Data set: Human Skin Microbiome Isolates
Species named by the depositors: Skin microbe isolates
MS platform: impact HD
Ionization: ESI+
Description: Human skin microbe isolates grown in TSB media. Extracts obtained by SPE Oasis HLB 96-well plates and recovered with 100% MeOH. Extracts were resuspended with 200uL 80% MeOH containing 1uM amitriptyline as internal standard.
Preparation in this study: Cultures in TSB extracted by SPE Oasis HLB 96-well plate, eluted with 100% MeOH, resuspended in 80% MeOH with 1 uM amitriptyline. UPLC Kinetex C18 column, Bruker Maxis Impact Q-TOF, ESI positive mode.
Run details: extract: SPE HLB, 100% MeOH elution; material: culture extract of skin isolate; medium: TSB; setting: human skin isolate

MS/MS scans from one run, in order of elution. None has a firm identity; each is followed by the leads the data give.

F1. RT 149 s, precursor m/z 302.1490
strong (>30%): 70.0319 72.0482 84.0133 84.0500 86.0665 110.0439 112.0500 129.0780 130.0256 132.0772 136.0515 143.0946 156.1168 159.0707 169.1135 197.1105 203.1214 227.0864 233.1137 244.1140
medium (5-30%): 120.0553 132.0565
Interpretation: Small ions: 120.0553 C6H6N3+, 112.0500 C4H6N3O+.

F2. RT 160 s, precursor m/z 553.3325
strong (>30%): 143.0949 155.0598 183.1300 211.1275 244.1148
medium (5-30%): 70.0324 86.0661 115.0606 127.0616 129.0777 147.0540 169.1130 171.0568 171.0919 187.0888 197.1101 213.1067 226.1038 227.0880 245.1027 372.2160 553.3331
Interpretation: Small ions: 171.0919 C11H11N2+.

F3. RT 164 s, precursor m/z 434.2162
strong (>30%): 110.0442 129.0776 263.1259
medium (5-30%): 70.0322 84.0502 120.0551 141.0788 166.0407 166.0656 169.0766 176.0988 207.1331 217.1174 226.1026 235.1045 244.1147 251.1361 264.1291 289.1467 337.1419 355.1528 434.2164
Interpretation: Small ions: 169.0766 C11H9N2+, 166.0656 C12H8N+.

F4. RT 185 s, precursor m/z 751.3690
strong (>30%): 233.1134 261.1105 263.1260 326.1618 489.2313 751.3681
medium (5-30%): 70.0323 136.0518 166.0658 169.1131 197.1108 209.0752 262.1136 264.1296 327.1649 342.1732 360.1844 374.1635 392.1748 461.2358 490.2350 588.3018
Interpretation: Ion formula probably C38H51N6O10+. This spectrum alone may not be enough to confirm it.
Structure candidates for C38H50N6O10 [M+H]+, most likely first: CC(C)C(NC(=O)C1CCCN1C(=O)C(N)Cc1ccc(O)cc1)C(=O)NC(CCC(=O)O)C(=O)N1CCCC1C(=O)NC(Cc1ccccc1)C(=O)O: 42%; none of these: 58%
Peak assignments: 136.0518: C8H8O2+•; 166.0658: C12H8N+; 233.1134: C9H17N2O5+; 261.1105: C13H15N3O3+•; 326.1618: C17H20N5O2+; 342.1732: C23H22N2O+•; 392.1748: C26H22N3O+; 461.2358: C18H33N6O8+; 489.2313: C19H33N6O9+; 588.3018: C29H42N5O8+; 751.3681: precursor

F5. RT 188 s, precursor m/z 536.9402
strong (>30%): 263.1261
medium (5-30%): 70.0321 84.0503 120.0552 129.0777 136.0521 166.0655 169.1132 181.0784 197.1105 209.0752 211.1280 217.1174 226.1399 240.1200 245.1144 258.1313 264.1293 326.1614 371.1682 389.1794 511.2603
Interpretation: Small ions: 166.0655 C12H8N+, 120.0552 C6H6N3+.

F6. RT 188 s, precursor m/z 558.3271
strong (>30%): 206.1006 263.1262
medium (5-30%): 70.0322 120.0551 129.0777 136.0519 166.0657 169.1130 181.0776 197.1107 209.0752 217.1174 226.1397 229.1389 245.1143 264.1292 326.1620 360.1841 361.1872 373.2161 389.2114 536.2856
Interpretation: Small ions: 166.0657 C12H8N+, 120.0551 C6H6N3+.

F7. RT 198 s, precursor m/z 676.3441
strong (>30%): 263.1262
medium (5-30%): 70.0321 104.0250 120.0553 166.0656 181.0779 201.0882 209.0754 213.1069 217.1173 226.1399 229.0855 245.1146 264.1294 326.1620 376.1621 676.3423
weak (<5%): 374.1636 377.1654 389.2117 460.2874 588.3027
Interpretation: Small ions: 166.0656 C12H8N+, 120.0553 C6H6N3+.

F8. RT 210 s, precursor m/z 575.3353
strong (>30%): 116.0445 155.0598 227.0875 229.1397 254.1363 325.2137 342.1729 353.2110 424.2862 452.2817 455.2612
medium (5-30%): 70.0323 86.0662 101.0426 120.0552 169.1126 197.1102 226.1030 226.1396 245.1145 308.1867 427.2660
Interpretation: Small ions: 120.0552 C6H6N3+.

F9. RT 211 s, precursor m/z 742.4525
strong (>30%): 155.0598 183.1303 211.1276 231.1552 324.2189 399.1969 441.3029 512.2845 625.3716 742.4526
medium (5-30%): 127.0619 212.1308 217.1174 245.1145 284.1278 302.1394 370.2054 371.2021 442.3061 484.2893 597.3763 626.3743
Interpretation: Ion formula probably C38H60N7O8+. This spectrum alone may not be enough to confirm it.
Structure candidates for C38H59N7O8 [M+H]+, most likely first: CCC(C)C(NC(=O)C(NC(=O)C1CCCN1C(=O)C(Cc1ccccc1)NC(=O)C1CCCN1C(=O)CN)C(C)CC)C(=O)NC(C(=O)O)C(C)C: 13%; CCC(C)C(NC(=O)C1CCCN1C(=O)C(Cc1ccccc1)NC(=O)C1CCCN1C(=O)CN)C(=O)NC(CC(C)C)C(=O)NC(C(=O)O)C(C)C: 7%; none of these: 80%
Peak assignments: 127.0619: C4H7N4O+; 155.0598: C10H7N2+; 217.1174: C9H17N2O4+; 245.1145: C11H13N6O+; 284.1278: C17H18NO3+; 324.2189: C19H26N5+; 370.2054: C11H28N7O7+; 399.1969: C30H25N+•; 441.3029: C17H41N6O7+; 512.2845: C24H40N4O8+•; 597.3763: C32H49N6O5+; 742.4526: precursor

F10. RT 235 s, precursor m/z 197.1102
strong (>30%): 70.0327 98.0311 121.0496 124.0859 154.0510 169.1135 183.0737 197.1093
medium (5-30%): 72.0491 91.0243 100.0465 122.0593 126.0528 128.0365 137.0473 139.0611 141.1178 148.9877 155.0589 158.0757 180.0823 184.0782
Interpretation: No annotation.

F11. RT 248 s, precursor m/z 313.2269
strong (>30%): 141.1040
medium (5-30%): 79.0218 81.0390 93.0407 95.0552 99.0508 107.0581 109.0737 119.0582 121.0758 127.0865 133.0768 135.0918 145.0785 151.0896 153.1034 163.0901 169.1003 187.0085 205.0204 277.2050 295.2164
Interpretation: Mass differences fit H2O to 295.2164, 2 H2O to 277.2050. Small ions: 135.0918 C8H11N2+, 127.0865 C6H11N2O+, 121.0758 C7H9N2+.

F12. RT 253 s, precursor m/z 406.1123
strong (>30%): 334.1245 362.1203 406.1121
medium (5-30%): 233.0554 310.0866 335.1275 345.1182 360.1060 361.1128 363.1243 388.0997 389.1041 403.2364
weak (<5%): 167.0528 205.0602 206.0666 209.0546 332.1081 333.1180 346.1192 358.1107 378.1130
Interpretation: Unassigned.

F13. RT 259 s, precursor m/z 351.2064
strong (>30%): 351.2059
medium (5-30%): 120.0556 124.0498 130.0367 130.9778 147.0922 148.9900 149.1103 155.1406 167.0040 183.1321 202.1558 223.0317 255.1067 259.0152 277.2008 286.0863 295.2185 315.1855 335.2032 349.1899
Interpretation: Mass differences fit 2 H2O to 315.1855. Small ions: 147.0922 C9H11N2+, 120.0556 C6H6N3+.

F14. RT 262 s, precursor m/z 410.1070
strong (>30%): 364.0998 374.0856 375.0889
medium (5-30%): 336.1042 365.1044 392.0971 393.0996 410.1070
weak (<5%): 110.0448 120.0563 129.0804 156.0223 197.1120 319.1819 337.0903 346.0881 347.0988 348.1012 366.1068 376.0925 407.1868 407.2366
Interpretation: Mass differences fit 2 H2O to 374.0856, CH2O2 to 364.0998.

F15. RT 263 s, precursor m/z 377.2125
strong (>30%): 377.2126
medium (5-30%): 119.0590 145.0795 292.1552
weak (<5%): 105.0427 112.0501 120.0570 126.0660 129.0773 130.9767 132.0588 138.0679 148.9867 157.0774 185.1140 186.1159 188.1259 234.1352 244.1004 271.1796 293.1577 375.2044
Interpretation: Small ions: 126.0660 C5H8N3O+, 112.0501 C4H6N3O+.

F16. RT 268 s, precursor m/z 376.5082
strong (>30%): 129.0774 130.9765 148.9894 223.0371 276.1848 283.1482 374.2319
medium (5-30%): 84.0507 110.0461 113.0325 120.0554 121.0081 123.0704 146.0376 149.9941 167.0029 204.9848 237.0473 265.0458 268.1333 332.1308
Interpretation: Likely inorganic or metal-containing ion. A better scan would help confirm this.

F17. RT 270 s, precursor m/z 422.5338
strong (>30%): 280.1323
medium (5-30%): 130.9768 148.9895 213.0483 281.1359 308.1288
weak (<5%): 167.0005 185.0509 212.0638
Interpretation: Likely inorganic or metal-containing ion. A better scan would help confirm this.

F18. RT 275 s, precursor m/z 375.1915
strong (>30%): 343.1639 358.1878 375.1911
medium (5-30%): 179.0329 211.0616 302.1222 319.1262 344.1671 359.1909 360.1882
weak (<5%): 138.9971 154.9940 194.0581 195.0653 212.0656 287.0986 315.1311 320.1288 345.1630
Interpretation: Ion formula probably C20H27N2O5+. Another ion of the same compound would help confirm this.

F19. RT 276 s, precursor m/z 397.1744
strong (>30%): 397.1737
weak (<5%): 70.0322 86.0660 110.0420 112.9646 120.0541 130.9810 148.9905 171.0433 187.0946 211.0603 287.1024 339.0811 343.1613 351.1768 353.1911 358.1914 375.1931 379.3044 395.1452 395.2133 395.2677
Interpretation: Ion formula probably C20H26N2NaO5+. A better scan would help confirm this.

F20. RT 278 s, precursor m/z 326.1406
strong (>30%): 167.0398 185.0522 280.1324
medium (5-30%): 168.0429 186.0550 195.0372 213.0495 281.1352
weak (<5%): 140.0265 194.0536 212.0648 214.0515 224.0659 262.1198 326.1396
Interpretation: Ion C19H20NO4+, likely [M+H]+ of C19H19NO4; structure open. Some main peaks are unassigned, so the spectrum may be mixed.

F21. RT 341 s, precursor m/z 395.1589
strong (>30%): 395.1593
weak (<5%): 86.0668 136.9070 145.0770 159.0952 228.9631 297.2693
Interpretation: Ion formula probably C20H24N2NaO5+. A better scan would help confirm this.

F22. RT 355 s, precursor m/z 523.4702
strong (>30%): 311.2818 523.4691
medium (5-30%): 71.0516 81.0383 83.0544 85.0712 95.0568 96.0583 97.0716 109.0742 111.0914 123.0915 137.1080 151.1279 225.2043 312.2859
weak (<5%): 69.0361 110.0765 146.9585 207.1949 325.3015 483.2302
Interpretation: Small ions: 123.0915 C7H11N2+, 111.0914 C6H11N2+.
